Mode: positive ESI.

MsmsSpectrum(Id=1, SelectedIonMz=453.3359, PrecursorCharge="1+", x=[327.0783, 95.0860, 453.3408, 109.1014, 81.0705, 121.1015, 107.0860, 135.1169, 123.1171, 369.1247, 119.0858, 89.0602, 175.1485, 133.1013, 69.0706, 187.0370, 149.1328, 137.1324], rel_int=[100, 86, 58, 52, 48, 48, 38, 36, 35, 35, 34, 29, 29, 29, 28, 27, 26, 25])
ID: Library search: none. No formula scored well. By mass alone: 123.1171 C9H15+, 119.0858 C9H11+, 109.1014 C8H13+, 107.0860 C8H11+, 95.0860 C7H11+, 89.0602 C4H9O2+, 81.0705 C6H9+, 69.0706 C5H9+. Commonly read as 89.0602 (polyethylene glycol unit), though other structures fit. Elutes at 467 s.

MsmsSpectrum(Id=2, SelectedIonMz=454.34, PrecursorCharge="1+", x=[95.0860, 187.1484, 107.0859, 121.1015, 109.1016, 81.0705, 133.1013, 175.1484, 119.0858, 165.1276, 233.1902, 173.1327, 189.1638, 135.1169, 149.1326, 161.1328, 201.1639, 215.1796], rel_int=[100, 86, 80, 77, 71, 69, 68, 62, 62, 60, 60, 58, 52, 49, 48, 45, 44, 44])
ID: The ion is C30H45O3+. What was isolated is the M+1 isotope of that ion. Confidence 0.92. Elutes at 458 s.

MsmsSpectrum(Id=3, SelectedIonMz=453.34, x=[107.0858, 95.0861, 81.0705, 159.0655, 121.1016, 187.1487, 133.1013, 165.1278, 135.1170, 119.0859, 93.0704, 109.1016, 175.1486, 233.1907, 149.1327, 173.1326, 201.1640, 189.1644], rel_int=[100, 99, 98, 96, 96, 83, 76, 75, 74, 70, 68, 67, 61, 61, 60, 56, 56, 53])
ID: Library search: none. No formula scored well. By mass alone: 165.1278 C11H17O+, 149.1327 C11H17+, 119.0859 C9H11+, 109.1016 C8H13+, 107.0858 C8H11+, 95.0861 C7H11+, 93.0704 C7H9+, 81.0705 C6H9+. Elutes at 457 s.

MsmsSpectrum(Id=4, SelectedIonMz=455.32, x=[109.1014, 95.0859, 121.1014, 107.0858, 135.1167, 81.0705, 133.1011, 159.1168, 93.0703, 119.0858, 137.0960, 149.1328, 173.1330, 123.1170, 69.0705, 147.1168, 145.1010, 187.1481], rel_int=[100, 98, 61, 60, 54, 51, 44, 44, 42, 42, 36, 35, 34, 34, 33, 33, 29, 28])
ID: Best ion formula, uncertain: C25H44NO6+. Elutes at 463 s.

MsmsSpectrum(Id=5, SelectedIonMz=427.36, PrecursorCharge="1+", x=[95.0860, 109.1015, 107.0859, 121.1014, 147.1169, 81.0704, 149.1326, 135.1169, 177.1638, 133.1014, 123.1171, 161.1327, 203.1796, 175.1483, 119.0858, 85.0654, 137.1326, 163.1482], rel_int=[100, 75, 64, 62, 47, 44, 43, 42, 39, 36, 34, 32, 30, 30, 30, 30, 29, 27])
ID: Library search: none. No formula scored well. By mass alone: 161.1327 C12H17+, 149.1326 C11H17+, 147.1169 C11H15+, 123.1171 C9H15+, 109.1015 C8H13+, 107.0859 C8H11+, 95.0860 C7H11+, 81.0704 C6H9+. Elutes at 463 s.

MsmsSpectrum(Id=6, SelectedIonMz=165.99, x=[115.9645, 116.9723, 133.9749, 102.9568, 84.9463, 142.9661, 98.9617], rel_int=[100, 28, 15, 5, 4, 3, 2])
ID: Reads as inorganic or metal-containing ion. Confidence 0.80. Elutes at 461 s.

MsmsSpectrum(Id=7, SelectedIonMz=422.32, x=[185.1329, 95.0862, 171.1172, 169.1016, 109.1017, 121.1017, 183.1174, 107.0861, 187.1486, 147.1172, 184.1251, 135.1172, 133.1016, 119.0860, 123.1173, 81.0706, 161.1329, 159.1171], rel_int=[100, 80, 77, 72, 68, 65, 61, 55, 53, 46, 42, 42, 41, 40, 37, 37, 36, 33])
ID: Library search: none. No formula scored well. By mass alone: 171.1172 C13H15+, 169.1016 C13H13+, 147.1172 C11H15+, 123.1173 C9H15+, 119.0860 C9H11+, 109.1017 C8H13+, 107.0861 C8H11+, 95.0862 C7H11+. Elutes at 459 s.

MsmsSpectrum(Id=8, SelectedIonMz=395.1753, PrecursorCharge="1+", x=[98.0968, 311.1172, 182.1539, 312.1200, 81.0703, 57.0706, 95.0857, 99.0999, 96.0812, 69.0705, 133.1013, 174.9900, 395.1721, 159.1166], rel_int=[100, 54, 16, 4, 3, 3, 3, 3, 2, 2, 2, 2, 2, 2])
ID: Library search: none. No formula scored well. By mass alone: 98.0968 C6H12N+. Elutes at 469 s.

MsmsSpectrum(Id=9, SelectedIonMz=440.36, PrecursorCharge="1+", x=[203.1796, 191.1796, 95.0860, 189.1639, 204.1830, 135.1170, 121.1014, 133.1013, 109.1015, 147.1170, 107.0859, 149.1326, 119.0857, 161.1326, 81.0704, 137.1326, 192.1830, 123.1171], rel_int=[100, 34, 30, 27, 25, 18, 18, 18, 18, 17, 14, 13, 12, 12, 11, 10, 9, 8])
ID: Best ion formula, uncertain: C30H47O2+. What was isolated is the M+1 isotope of that ion. Confidence 0.71. Elutes at 464 s.

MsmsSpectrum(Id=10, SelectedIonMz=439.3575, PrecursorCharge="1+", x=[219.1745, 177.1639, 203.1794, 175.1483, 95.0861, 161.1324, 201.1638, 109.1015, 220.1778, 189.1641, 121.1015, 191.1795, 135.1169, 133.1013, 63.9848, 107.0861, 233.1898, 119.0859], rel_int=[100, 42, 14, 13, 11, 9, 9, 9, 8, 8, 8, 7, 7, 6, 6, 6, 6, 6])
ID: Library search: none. No formula scored well. By mass alone: 161.1324 C12H17+, 119.0859 C9H11+, 109.1015 C8H13+, 107.0861 C8H11+, 95.0861 C7H11+. Elutes at 469 s.

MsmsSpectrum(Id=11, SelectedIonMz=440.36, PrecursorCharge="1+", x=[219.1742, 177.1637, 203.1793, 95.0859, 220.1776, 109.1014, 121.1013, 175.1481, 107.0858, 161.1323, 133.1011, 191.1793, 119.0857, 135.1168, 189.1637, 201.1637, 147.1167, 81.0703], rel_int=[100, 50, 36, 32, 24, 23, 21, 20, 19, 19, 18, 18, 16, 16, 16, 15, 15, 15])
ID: The ion is C30H47O2+. What was isolated is the M+1 isotope of that ion. Confidence 0.91. Elutes at 468 s.

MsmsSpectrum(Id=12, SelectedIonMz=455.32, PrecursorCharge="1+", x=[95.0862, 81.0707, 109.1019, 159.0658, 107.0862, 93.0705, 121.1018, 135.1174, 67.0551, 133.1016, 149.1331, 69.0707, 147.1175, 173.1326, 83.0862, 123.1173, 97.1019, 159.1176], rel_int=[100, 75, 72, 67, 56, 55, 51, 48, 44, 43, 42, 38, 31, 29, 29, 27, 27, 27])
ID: Best ion formula, uncertain: C25H44NO6+. Elutes at 457 s.

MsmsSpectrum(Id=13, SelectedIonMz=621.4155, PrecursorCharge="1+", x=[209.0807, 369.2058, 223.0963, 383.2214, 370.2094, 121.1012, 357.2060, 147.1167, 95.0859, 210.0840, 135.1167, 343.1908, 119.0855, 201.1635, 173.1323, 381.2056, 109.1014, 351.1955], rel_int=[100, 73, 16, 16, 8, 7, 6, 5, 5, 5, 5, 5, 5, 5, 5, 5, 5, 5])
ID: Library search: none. No formula scored well. By mass alone: 147.1167 C11H15+, 95.0859 C7H11+. Elutes at 468 s.

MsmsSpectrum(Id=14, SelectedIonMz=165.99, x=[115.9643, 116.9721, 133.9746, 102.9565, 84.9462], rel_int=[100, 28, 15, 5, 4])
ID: Reads as inorganic or metal-containing ion. Confidence 0.80. Elutes at 467 s.

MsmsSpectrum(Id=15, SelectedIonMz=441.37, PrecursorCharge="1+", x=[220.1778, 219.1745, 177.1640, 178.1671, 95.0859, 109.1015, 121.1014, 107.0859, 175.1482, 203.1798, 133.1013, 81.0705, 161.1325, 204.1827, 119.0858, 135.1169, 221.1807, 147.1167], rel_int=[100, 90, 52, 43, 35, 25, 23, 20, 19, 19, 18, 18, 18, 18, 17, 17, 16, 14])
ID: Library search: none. No formula scored well. By mass alone: 161.1325 C12H17+, 147.1167 C11H15+, 119.0858 C9H11+, 109.1015 C8H13+, 107.0859 C8H11+, 95.0859 C7H11+, 81.0705 C6H9+. Elutes at 469 s.

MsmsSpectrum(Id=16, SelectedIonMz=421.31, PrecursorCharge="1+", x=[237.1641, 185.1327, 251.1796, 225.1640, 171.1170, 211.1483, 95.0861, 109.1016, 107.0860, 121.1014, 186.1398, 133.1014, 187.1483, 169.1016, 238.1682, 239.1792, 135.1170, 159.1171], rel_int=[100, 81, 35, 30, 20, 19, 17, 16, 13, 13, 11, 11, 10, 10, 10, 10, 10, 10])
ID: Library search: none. No formula scored well. By mass alone: 171.1170 C13H15+, 169.1016 C13H13+, 159.1171 C12H15+, 109.1016 C8H13+, 107.0860 C8H11+, 95.0861 C7H11+. Elutes at 462 s.

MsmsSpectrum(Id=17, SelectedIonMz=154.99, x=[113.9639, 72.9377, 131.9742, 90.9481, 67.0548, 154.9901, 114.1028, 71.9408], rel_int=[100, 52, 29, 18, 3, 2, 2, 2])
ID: Reads as inorganic or metal-containing ion. Confidence 0.80. Elutes at 464 s.

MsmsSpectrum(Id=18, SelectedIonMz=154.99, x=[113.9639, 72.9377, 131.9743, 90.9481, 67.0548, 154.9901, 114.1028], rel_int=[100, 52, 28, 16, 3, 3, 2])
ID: Reads as inorganic or metal-containing ion. Confidence 0.80. Elutes at 467 s.

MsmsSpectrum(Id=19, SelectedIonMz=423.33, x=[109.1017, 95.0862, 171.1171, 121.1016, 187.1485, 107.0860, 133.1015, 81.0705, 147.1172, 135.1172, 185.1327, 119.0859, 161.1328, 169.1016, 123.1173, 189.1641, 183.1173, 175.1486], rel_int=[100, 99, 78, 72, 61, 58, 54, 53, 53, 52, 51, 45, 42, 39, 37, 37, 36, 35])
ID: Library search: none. No formula scored well. By mass alone: 171.1171 C13H15+, 161.1328 C12H17+, 147.1172 C11H15+, 119.0859 C9H11+, 109.1017 C8H13+, 107.0860 C8H11+, 95.0862 C7H11+, 81.0705 C6H9+. Elutes at 459 s.

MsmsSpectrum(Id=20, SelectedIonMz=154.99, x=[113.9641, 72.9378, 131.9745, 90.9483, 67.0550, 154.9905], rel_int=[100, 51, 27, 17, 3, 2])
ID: Reads as inorganic or metal-containing ion. Confidence 0.80. Elutes at 460 s.

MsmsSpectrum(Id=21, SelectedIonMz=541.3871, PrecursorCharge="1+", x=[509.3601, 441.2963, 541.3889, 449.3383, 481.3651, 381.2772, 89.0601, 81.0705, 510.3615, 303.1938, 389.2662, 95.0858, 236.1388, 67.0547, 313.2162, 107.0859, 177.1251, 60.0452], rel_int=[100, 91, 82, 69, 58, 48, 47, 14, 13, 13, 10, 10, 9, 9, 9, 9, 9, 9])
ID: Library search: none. No formula scored well. By mass alone: 107.0859 C8H11+, 95.0858 C7H11+, 89.0601 C4H9O2+, 81.0705 C6H9+, 67.0547 C5H7+, 60.0452 C2H6NO+. Commonly read as 89.0601 (polyethylene glycol unit), though other structures fit. Elutes at 466 s.

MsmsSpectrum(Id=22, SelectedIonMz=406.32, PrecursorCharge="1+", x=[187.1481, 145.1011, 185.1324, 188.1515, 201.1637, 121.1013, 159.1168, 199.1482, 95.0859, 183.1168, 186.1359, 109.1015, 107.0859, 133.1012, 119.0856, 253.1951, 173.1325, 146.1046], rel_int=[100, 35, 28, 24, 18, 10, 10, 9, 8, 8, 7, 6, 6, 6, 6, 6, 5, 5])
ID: Best ion formula, uncertain: C29H41O+. What was isolated is the M+1 isotope of that ion. Confidence 0.63. Elutes at 461 s.

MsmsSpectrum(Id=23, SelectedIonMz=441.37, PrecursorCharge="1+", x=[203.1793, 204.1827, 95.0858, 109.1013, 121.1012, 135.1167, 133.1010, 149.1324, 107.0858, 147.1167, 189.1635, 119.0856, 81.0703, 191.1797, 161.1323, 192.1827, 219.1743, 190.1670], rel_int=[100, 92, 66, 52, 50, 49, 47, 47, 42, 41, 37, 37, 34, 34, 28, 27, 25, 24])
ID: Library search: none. No formula scored well. By mass alone: 161.1323 C12H17+, 149.1324 C11H17+, 147.1167 C11H15+, 119.0856 C9H11+, 109.1013 C8H13+, 107.0858 C8H11+, 95.0858 C7H11+, 81.0703 C6H9+. Elutes at 465 s.

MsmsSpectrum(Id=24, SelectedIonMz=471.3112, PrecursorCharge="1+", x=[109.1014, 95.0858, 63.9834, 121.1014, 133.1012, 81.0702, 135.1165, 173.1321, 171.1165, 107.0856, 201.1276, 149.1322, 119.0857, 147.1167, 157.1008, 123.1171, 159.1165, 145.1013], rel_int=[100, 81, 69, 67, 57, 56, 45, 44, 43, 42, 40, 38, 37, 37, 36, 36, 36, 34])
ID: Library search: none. No formula scored well. By mass alone: 173.1321 C13H17+, 171.1165 C13H15+, 149.1322 C11H17+, 119.0857 C9H11+, 109.1014 C8H13+, 107.0856 C8H11+, 95.0858 C7H11+, 81.0702 C6H9+. Elutes at 462 s.

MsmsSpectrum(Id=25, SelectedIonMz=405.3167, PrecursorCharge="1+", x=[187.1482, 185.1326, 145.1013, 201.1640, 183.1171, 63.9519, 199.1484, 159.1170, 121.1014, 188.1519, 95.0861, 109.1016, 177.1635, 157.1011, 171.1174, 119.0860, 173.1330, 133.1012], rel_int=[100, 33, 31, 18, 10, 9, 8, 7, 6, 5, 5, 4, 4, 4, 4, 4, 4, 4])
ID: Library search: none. No formula scored well. By mass alone: 159.1170 C12H15+, 145.1013 C11H13+, 95.0861 C7H11+. Elutes at 460 s.

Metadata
Species: Euphorbiaceae
Instrument: Q-Exactive Plus
Preparation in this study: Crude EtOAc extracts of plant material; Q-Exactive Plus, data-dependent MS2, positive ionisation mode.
Method: Q-Exactive Plus, ddMS2, positive mode
Setting: New Caledonia
Extract: ethyl acetate
Material: plant crude extract
Title: New Caledonian Euphorbiaceae part1
